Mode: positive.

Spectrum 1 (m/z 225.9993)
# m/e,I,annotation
166.1229,5,
179.9939,100,C8H6NS2+ (loss of CH2O2)
198.0045,7,C8H8NOS2+ (loss of CO)
207.9888,75,C9H6NOS2+ (loss of H2O)
225.9996,28,precursor
Assignment: [M+H]+ of C9H7NO2S2, probably 2-(1,3-benzothiazol-2-ylsulfanyl)acetic acid, O=C(O)CSc1nc2ccccc2s1. Elutes at 10.7 min.
Candidates for C9H7NO2S2 [M+H]+, with the chance of each: 2-(1,3-benzothiazol-2-ylsulfanyl)acetic acid, O=C(O)CSc1nc2ccccc2s1 79%; other 21%

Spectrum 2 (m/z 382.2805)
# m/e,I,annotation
59.0490,3,
73.0647,67,C4H9O+
87.0443,8,C4H7O2+
145.0861,100,C7H13O3+
290.1416,4,
350.1629,4,
Assignment: C18H40NO7+; most likely C18H36O7 as [M+NH4]+. No structure assigned. Elutes at 10.7 min.

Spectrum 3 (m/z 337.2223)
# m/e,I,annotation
59.0490,4,
73.0647,100,C4H9O+
83.0493,2,
85.0644,3,
87.0440,19,C4H7O2+
145.0862,55,C7H13O3+
149.0235,12,
193.0498,62,
203.0709,4,
203.1069,2,
207.0653,2,
217.0853,2,
217.1228,2,
231.1384,2,
245.1163,2,
255.0860,9,
259.1332,3,
273.1502,2,
Assignment: The ion is C16H33O7+. This scan alone may not settle the call. Elutes at 10.8 min.

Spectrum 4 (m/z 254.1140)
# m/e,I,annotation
180.0406,23,C7H6N3O3+ (loss of C4H10O)
208.0719,100,C9H10N3O3+ (loss of C2H6O)
226.0824,3,
Assignment: C11H16N3O4+; most likely C11H15N3O4 as [M+H]+. No structure assigned. Elutes at 10.8 min.
Candidates for C11H15N3O4 [M+H]+, with the chance of each: diethyl 2-[(1H-pyrazol-5-ylamino)methylidene]propanedioate, CCOC(=O)C(=CNc1ccn[nH]1)C(=O)OCC 6%; diethyl 2,6-diaminopyridine-3,5-dicarboxylate, CCOC(=O)c1cc(C(=O)OCC)c(N)nc1N 5%; other 89%

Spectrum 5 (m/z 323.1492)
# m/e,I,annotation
69.0697,9,C5H9+
133.0284,5,C8H5O2+
149.0234,100,C8H5O3+
163.0394,3,
189.0548,18,C11H9O3+
189.0901,2,
193.0497,49,C10H9O4+
203.1068,2,
207.0653,20,C11H11O4+
217.0861,49,C13H13O3+
231.1000,2,
245.1174,2,
247.0968,2,
255.0864,19,C12H15O6+ (loss of C5H8)
261.1120,8,C15H17O4+ (loss of C2H6O2)
263.1247,2,
323.1490,19,precursor
Assignment: C17H23O6+; most likely C17H22O6 as [M+H]+. No structure assigned. Elutes at 10.9 min.

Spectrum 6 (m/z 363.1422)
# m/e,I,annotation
109.0652,5,C7H9O+
151.0754,8,C9H11O2+
187.1121,6,C13H15O+
201.0898,7,
215.1062,8,C14H15O2+
229.1209,6,
243.1018,9,C15H15O3+
243.1385,7,C16H19O2+
257.1172,9,C16H17O3+
257.1543,8,
271.1336,7,C17H19O3+ (loss of H5NaO4)
285.1150,6,
285.1483,8,
299.1666,9,
303.1274,6,
317.1770,5,
345.1691,6,
363.1424,100,precursor
Assignment: Ion formula probably C17H24NaO7+. Another ion of the same compound would help confirm this. Elutes at 10.9 min.

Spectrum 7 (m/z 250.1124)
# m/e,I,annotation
69.0698,5,C5H9+
97.0647,3,
162.0911,2,
182.0497,100,C6H8N5S+ (loss of C5H8)
190.1228,10,
194.0497,12,C7H8N5S+ (loss of C4H8)
250.1122,23,precursor
Assignment: [M+H]+ of C11H15N5S, probably N-(3-methylbut-2-enyl)-2-methylsulfanyl-7H-purin-6-amine, CSc1nc(NCC=C(C)C)c2[nH]cnc2n1. Likely class: Imidazopyrimidines. Elutes at 11.0 min.
Candidates for C11H15N5S [M+H]+, with the chance of each: N-(3-methylbut-2-enyl)-2-methylsulfanyl-7H-purin-6-amine, CSc1nc(NCC=C(C)C)c2[nH]cnc2n1 76%; other 24%

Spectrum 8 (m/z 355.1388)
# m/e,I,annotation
103.0397,9,C4H7O3+
149.0235,100,C8H5O3+
149.0972,5,
167.0341,10,C8H7O4+
193.0496,37,C10H9O4+
203.1081,5,
211.0215,21,
217.0873,8,
235.0982,5,
249.1296,6,
253.1067,66,C13H17O5+
269.0659,52,C12H13O7+ (loss of C5H10O)
279.1256,5,
281.1563,8,
295.0733,6,
295.1379,12,
295.1736,7,
323.1075,6,
Assignment: C17H23O8+; most likely C17H22O8 as [M+H]+. No structure assigned. Elutes at 11.0 min.

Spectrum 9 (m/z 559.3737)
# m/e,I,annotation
499.3283,1,
523.3548,6,
524.3615,2,
541.2610,3,
541.2974,5,
541.3639,60,C32H49N2O5+ (loss of H2O)
542.2993,1,
542.3667,14,
559.3745,100,precursor
Assignment: Ion formula probably C32H51N2O6+. Elutes at 11.3 min.
Candidates for C32H50N2O6 [M+H]+, with the chance of each: CC1CC(C)CC(C)C(O)C(C#N)=CC=CCC(C2CCCC2C(=O)N2CCOCC2)OC(=O)CC(O)C(C)C1 12%; CC1(C)CC(C(CC(=O)O)NC(=O)CON=C2C=C3CCC4C(CCC5(C)C4CCC5(C)O)C3(C)CC2)CCO1 4%; other 84%

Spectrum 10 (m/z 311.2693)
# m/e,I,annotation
83.0854,4,
100.1120,83,C6H14N+
166.1593,5,C11H20N+
212.1648,18,C12H22NO2+ (loss of C6H13N)
293.2592,100,C18H33N2O+ (loss of H2O)
311.2697,85,precursor
Assignment: Tentatively 1,8-diazacycloicosane-9,20-dione, O=C1CCCCCCCCCCC(=O)NCCCCCCN1 (C18H34N2O2, [M+H]+). Elutes at 11.3 min.
Candidates for C18H34N2O2 [M+H]+, with the chance of each: 1,8-diazacycloicosane-9,20-dione, O=C1CCCCCCCCCCC(=O)NCCCCCCN1 52%; other 48%

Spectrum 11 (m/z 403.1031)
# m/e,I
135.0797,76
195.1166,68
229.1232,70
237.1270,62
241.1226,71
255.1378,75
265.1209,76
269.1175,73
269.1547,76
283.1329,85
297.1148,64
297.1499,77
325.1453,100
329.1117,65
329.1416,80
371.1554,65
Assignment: Ion formula probably C20H19O9+. This scan alone may not settle the call. Elutes at 11.4 min.

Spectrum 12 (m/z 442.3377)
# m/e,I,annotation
55.9991,2,
57.0329,7,C3H5O+
59.0490,100,C3H7O+
69.0956,2,
77.0589,4,
86.8767,2,
96.1109,2,
99.0801,4,
115.0751,4,C6H11O2+
117.0544,2,
117.0909,67,C6H13O2+
128.9006,2,
144.0994,2,
175.1330,6,C9H19O3+
176.8954,2,
193.0058,2,
424.1789,15,
442.3416,12,precursor
Assignment: [M+NH4]+ of C21H44O8, probably PPG (7), CC(O)COC(C)COC(C)COC(C)COC(C)COC(C)COC(C)CO. Elutes at 11.5 min.
Candidates for C21H44O8 [M+NH4]+, with the chance of each: PPG (7), CC(O)COC(C)COC(C)COC(C)COC(C)COC(C)COC(C)CO 83%; CC(O)COCC(C)OCC(C)OCC(C)OCC(C)OCC(C)OCC(C)O 3%; other 14%

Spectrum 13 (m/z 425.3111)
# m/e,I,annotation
58.9895,6,
59.0490,100,C3H7O+
59.9481,6,
99.0440,6,C5H7O2+
99.0802,7,C6H11O+
104.9595,6,
117.0909,43,C6H13O2+
133.1004,9,C10H13+
149.0228,15,
149.0583,10,
193.0487,13,
230.7415,6,
365.1563,12,
387.2363,15,
388.2073,11,
389.2098,12,
390.2057,12,
398.8960,7,
Assignment: [M+H]+ of C21H44O8, probably PPG (7), CC(O)COC(C)COC(C)COC(C)COC(C)COC(C)COC(C)CO. Likely class: Organooxygen compounds. Elutes at 11.5 min.
Candidates for C21H44O8 [M+H]+, with the chance of each: PPG (7), CC(O)COC(C)COC(C)COC(C)COC(C)COC(C)COC(C)CO 83%; other 17%

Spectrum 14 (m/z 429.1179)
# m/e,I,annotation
135.0804,3,
149.0233,100,C8H5O3+
150.0266,5,
173.0959,3,
175.0389,15,C10H7O3+
193.0494,59,C10H9O4+
194.0527,4,
219.0650,5,C12H11O4+
234.1123,9,
237.0757,6,C12H13O5+
341.0654,74,C18H13O7+ (loss of C4H8O2)
342.0687,10,
343.0805,3,
359.0760,48,C18H15O8+ (loss of C4H6O)
360.0791,7,
385.0916,71,C20H17O8+ (loss of C2H4O)
386.0952,11,
429.1171,25,precursor
Assignment: C22H21O9+; most likely C22H20O9 as [M+H]+. No structure assigned. Elutes at 11.7 min.
Candidates for C22H20O9 [M+H]+, with the chance of each: O=C1OCCOCCOC(=O)c2cccc(c2)C(=O)OCCOC(=O)c2cccc1c2 27%; O=C1OCCOCCOC(=O)c2ccc(cc2)C(=O)OCCOC(=O)c2ccc1cc2 27%; other 46%

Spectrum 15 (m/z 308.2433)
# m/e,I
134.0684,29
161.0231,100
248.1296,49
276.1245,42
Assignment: Ion formula probably C15H34NO5+. Another ion of the same compound would help confirm this. Elutes at 11.7 min.

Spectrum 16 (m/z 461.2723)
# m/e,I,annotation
389.2513,100,C18H38NaO7+ (loss of C3H4O2)
390.2546,13,
461.2723,54,precursor
Assignment: C21H42NaO9+; most likely C21H42O9 as [M+Na]+. No structure assigned. Elutes at 11.7 min.
Candidates for C21H42O9 [M+Na]+, with the chance of each: CC(O)COC(C)COC(C)COC(C)COC(C)COC(C)COCCC(=O)O 24%; CC(O)COC(C)COC(C)COC(C)COC(C)COC(C)COC(C)C(=O)O (in silico) 11%; other 65%

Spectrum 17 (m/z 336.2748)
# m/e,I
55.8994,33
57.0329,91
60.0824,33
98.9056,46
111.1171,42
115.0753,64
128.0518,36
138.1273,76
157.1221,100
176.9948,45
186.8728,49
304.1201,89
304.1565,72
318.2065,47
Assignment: The ion is C17H38NO5+. This scan alone may not settle the call. Elutes at 11.8 min.

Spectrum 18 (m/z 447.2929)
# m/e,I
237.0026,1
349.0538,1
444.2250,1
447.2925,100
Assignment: The ion is C21H44NaO8+. Another ion of the same compound would help confirm this. Elutes at 11.8 min.

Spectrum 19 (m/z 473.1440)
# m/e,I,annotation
107.0865,2,
123.0814,2,
133.0279,3,
147.1176,2,
149.0234,100,C8H5O3+
175.0390,16,C10H7O3+
177.0545,3,
193.0496,73,C10H9O4+
219.0651,6,C12H11O4+
237.0750,4,C12H13O5+
263.0906,5,C14H15O5+
281.1004,4,
341.0657,68,C18H13O7+
343.0813,3,
359.0763,45,C18H15O8+
385.0920,96,C20H17O8+ (loss of C4H8O2)
429.1181,44,C22H21O9+ (loss of C2H4O)
473.1378,16,
Assignment: [M+H]+ of C24H24O10; a weak lead is O=C1OCCOCCOC(=O)c2cccc(c2)C(=O)OCCOCCOC(=O)c2cccc1c2 or something close to it. Likely class: Carboxylic acids and derivatives. Elutes at 11.9 min.
Candidates for C24H24O10 [M+H]+, with the chance of each: O=C1OCCOCCOC(=O)c2ccc(cc2)C(=O)OCCOCCOC(=O)c2ccc1cc2 30%; O=C1OCCOCCOC(=O)c2cccc(c2)C(=O)OCCOCCOC(=O)c2cccc1c2 10%; O=C1OCCOCCOC(=O)c2ccccc2C(=O)OCCOCCOC(=O)c2ccccc21 5%; other 55%

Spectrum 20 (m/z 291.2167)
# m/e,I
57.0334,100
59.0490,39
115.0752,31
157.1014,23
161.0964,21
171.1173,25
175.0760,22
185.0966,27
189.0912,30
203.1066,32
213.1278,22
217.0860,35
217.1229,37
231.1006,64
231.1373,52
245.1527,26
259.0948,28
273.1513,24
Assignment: C15H31O5+; most likely C15H30O5 as [M+H]+. No structure assigned. Elutes at 11.9 min.

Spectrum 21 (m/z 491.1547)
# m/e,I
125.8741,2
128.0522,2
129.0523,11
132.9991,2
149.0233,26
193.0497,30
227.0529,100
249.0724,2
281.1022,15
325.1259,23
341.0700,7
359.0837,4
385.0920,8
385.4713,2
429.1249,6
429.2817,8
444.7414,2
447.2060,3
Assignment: The ion is C24H27O11+. This scan alone may not settle the call. Elutes at 11.9 min.

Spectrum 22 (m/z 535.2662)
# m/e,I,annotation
57.0330,7,C3H5O+
59.0488,9,C3H7O+
69.0697,26,C5H9+
75.0438,11,C3H7O2+
81.0696,40,C6H9+
85.0646,7,C5H9O+
87.0804,7,C5H11O+
93.0543,18,C3H9O3+
99.0802,100,C6H11O+
117.0909,36,C6H13O2+
132.0443,77,C8H6NO+
150.0548,25,C8H8NO2+
157.1224,8,C9H17O2+
175.1329,11,C9H19O3+
193.1434,16,C9H21O4+
343.1318,8,
401.1763,8,
459.2256,6,
Assignment: C27H39N2O9+; most likely C27H38N2O9 as [M+H]+. No structure assigned. Elutes at 12.1 min.

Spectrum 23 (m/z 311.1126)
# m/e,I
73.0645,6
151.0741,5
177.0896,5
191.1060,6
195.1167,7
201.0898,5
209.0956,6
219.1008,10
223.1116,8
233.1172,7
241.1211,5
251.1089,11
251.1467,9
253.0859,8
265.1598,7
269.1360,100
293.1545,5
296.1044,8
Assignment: Ion formula probably C15H19O7+. The call may need more than this one scan. Elutes at 12.1 min.

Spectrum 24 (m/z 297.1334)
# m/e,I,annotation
65.0380,5,C5H5+
122.0712,45,
149.0234,100,C8H5O3+
169.1011,4,C13H13+
195.1168,6,
209.0951,6,
209.1312,7,
223.1115,7,
223.1478,5,
237.0936,9,
237.1290,12,
251.1064,5,
251.1434,6,
255.1118,6,
255.1379,7,
269.1540,6,
279.1387,5,
279.1748,4,
Assignment: C15H21O6+; most likely C15H20O6 as [M+H]+. No structure assigned. This scan alone may not settle the call. Elutes at 12.1 min.

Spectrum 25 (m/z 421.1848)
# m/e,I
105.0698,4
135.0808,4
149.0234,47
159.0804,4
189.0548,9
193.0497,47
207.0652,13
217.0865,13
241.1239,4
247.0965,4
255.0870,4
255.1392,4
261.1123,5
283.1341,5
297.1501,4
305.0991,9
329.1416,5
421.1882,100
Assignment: By mass alone: 135.0808 C9H11O+, 105.0698 C8H9+. Elutes at 12.1 min.

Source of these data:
Source given for the study: environmental samples
Acquired on: Q Exactive
Preparation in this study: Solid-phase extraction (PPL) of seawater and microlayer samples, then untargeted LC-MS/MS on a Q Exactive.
Material: total organic matter
Setting: seaspray mesocosm
Extract: solid-phase extraction (PPL)
Dataset: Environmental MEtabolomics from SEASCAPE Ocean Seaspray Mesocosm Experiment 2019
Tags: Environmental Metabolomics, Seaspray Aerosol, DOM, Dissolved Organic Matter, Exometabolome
